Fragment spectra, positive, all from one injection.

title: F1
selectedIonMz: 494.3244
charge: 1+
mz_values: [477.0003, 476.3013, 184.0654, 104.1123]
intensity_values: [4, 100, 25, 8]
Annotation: Composition C24H49NO7P+; not identified further. Much of the strong signal is not assigned to this ion. Retention time: 403 s.

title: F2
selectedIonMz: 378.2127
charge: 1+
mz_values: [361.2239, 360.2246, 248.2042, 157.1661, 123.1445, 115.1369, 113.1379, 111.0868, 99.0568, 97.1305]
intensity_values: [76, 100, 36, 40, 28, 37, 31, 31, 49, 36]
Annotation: Formula: undetermined. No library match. Retention time: 428 s.

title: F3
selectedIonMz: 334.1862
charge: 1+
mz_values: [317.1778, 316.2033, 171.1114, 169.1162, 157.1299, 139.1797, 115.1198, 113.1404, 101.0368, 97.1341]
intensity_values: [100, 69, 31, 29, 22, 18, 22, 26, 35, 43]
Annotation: Composition C15H28NO7+; not identified further. A better scan would help confirm this. Retention time: 394 s.

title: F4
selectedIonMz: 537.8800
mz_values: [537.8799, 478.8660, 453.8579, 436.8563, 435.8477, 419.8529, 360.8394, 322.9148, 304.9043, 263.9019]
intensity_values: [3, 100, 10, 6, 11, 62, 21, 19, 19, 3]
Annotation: Reads as inorganic or metal-containing ion. Confidence 0.80. Retention time: 391 s.

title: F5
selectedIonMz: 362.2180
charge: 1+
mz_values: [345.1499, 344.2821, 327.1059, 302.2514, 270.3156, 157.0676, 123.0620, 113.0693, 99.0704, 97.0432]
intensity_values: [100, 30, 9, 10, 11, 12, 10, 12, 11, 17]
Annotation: Best ion formula, uncertain: C17H32NO7+. A better scan would help confirm this. Retention time: 409 s.

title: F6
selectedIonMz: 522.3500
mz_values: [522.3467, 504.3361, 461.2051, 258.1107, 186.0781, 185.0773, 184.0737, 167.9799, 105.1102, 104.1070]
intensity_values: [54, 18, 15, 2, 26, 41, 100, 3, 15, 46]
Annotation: Fragments with one fitting formula: 104.1070 C5H14NO+. Candidate ion formulas, none certain: C26H49N3NaO6+, score 0.09. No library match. Retention time: 423 s.

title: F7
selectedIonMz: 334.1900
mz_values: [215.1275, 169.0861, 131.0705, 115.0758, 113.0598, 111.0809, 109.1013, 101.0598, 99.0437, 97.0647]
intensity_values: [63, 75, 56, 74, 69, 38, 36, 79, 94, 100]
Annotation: Fragments with one fitting formula: 131.0705 C6H11O3+, 115.0758 C6H11O2+, 113.0598 C6H9O2+, 111.0809 C7H11O+, 109.1013 C8H13+, 101.0598 C5H9O2+, 97.0647 C6H9O+. Formula: undetermined. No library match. Retention time: 420 s.

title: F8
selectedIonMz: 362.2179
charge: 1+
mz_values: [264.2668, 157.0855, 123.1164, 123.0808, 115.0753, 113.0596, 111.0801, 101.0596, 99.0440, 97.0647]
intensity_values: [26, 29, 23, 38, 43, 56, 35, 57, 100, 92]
label: [null, "C8H13O3+", "C9H15+", "C8H11O+", "C6H11O2+", "C6H9O2+", "C7H11O+", "C5H9O2+", "C5H7O2+", "C6H9O+"]
Annotation: Likely formula C17H28O7 ([M+NH4]+, ion C17H32NO7+). Confidence 0.78. Retention time: 400 s.

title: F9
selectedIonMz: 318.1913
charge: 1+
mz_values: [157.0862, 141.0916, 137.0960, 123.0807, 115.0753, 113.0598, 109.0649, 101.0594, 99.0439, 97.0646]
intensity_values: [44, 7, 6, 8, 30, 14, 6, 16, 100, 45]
label: ["C8H13O3+", "C8H13O2+", "C9H13O+", "C8H11O+", "C6H11O2+", "C6H9O2+", "C7H9O+", "C5H9O2+", "C5H7O2+", "C6H9O+"]
Annotation: Likely formula C15H24O6 ([M+NH4]+, ion C15H28NO6+). Confidence 0.88. Retention time: 397 s.
Ranked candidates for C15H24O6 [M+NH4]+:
  CC=COC1C(C2COC(C)(C)O2)OC2OC(C)(C)OC21, p=11%
  other, p=89%

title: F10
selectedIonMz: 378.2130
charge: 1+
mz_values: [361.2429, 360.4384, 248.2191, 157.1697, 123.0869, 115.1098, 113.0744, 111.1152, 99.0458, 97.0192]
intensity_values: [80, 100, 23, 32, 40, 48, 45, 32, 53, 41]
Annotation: Fragments with one fitting formula: 157.1697 C9H21N2+. Formula: undetermined. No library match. Retention time: 420 s.

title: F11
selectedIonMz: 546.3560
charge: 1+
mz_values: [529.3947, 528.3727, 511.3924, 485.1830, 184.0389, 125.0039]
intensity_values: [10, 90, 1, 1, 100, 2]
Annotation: Best ion formula, uncertain: C28H53NO7P+. A better scan would help confirm this. Much of the strong signal is not assigned to this ion. Retention time: 425 s.

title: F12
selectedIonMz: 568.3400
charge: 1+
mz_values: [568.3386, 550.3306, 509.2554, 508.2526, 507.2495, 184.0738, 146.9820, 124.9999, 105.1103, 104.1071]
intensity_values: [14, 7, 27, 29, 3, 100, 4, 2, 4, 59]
label: ["C30H51NO7P+ (precursor)", "C30H49NO6P+ (H2O lost)", null, null, null, "C5H15NO4P+", null, null, null, "C5H14NO+"]
Annotation: A weak lead: LPC 22:6, C30H50NO7P, [M+H]+. Confidence 0.56. Retention time: 406 s.

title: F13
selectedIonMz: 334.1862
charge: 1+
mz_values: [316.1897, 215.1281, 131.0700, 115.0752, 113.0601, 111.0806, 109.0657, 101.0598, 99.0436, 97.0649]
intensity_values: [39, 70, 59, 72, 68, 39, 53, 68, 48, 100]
label: [null, "C11H19O4+", "C6H11O3+", "C6H11O2+", "C6H9O2+", "C7H11O+", "C7H9O+", "C5H9O2+", "C5H7O2+", "C6H9O+"]
Annotation: Likely formula C15H24O7 ([M+NH4]+, ion C15H28NO7+). A better scan would help confirm this. Confidence 0.75. Retention time: 428 s.

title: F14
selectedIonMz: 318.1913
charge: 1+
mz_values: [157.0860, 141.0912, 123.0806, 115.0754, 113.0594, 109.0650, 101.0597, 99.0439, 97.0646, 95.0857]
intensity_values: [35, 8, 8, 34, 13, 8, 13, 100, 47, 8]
label: ["C8H13O3+", "C8H13O2+", "C8H11O+", "C6H11O2+", "C6H9O2+", "C7H9O+", "C5H9O2+", "C5H7O2+", "C6H9O+", "C7H11+"]
Annotation: Likely formula C15H24O6 ([M+NH4]+, ion C15H28NO6+). Confidence 0.88. Retention time: 426 s.
Ranked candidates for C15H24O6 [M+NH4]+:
  CC=COC1C(C2COC(C)(C)O2)OC2OC(C)(C)OC21, p=11%
  other, p=89%

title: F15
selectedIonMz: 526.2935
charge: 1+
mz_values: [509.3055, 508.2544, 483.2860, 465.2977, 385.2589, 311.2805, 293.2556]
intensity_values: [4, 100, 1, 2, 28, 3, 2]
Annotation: Best ion formula, uncertain: C27H45NO7P+. A better scan would help confirm this. Retention time: 412 s.

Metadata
Sample origin: Homo sapiens
Instrument: LTQ Velos ETD
Clinical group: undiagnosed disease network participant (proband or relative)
Material: blood plasma
Method: LC-MS/MS lipidomics, positive mode
Project: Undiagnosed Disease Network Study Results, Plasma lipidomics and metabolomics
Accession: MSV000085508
